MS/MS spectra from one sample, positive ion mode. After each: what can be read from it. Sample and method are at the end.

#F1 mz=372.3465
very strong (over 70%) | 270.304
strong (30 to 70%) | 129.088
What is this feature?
Ion formula probably C22H46NO3+. A better scan would help confirm this. Much of the strong signal is not assigned to this ion. It comes off at 11.3 min.

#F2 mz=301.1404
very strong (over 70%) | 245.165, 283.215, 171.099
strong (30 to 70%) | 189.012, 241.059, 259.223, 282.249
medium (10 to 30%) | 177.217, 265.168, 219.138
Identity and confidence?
Ion formula probably C16H22NaO4+. It comes off at 11.4 min.

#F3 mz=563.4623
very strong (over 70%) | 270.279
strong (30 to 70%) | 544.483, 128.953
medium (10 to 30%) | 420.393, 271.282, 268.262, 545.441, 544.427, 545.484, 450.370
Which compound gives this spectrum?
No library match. Formula: undetermined. It comes off at 11.5 min.

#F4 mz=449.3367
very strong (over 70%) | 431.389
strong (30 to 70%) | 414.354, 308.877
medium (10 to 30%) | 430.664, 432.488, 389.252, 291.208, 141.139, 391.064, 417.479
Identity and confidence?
Ion formula probably C26H45N2O4+. A better scan would help confirm this. Much of the strong signal is not assigned to this ion. It comes off at 11.5 min.

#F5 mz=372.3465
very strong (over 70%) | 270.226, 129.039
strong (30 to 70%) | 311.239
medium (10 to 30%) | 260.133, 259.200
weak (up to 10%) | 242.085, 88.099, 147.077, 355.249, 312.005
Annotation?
Ion formula C22H46NO3+; adduct and structure open. A better scan would help confirm this. Much of the strong signal is not assigned to this ion. It comes off at 11.6 min.

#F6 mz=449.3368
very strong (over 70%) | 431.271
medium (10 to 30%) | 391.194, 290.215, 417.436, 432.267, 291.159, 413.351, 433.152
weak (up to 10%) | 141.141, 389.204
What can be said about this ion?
Ion formula probably C26H45N2O4+. A better scan would help confirm this. Much of the strong signal is not assigned to this ion. It comes off at 11.9 min.

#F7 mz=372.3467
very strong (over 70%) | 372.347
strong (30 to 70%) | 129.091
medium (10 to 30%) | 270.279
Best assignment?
Ion formula probably C22H46NO3+. A better scan would help confirm this. (p = 0.78). It comes off at 11.9 min.
Annotated peaks: 372.347 = C22H46NO3+ precursor; 270.279 = C17H36NO+; 129.091 = C7H13O2+

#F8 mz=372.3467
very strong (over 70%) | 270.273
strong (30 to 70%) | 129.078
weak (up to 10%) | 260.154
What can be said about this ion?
Ion formula probably C22H46NO3+. A better scan would help confirm this. Much of the strong signal is not assigned to this ion. It comes off at 11.9 min.

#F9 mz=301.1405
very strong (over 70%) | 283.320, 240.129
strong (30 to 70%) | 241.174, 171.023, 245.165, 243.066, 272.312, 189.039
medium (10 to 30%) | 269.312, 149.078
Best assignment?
Ion formula C16H22NaO4+; adduct and structure open. A better scan would help confirm this. It comes off at 11.9 min.

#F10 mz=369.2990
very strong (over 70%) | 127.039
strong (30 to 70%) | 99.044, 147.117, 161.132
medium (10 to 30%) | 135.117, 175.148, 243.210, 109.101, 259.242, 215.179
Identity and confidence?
Ion formula probably C22H41O4+. (p = 0.88). It comes off at 12.0 min.
Annotated peaks: 259.242 = C19H31+; 175.148 = C13H19+; 161.132 = C12H17+; 147.117 = C11H15+; 135.117 = C10H15+; 127.039 = C6H7O3+; 109.101 = C8H13+; 99.044 = C5H7O2+

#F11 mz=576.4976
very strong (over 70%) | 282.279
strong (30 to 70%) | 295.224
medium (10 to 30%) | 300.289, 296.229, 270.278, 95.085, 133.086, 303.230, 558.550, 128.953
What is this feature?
A weak lead: Cer 36:4;O3, C36H65NO4, [M+H]+. (p = 0.68). It comes off at 12.2 min.
Annotated peaks: 300.289 = C18H38NO2+; 282.279 = C18H36NO+; 270.278 = C17H36NO+; 95.085 = C7H11+

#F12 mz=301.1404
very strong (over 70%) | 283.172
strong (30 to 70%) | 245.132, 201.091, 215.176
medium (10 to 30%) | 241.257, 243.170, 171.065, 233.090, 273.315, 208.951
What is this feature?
Ion formula probably C16H22NaO4+. It comes off at 12.3 min.

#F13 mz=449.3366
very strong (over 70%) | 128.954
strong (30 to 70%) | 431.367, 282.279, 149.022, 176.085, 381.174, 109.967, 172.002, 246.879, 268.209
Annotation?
Ion formula probably C26H45N2O4+. A better scan would help confirm this. It comes off at 12.3 min.

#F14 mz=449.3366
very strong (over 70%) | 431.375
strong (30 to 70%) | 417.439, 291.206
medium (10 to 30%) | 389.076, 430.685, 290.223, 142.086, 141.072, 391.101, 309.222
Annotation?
Ion formula probably C26H45N2O4+. A better scan would help confirm this. Much of the strong signal is not assigned to this ion. It comes off at 12.3 min.

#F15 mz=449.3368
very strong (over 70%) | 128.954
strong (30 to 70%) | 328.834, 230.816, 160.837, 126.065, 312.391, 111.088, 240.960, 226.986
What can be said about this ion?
Ion formula probably C26H45N2O4+. A better scan would help confirm this. It comes off at 12.6 min.

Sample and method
Species: Homo sapiens
Study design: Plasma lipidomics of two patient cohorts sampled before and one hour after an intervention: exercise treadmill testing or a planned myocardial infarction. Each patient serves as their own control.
Material: plasma
Method: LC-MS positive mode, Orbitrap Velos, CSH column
Extract: modified Folch chloroform/methanol
Project: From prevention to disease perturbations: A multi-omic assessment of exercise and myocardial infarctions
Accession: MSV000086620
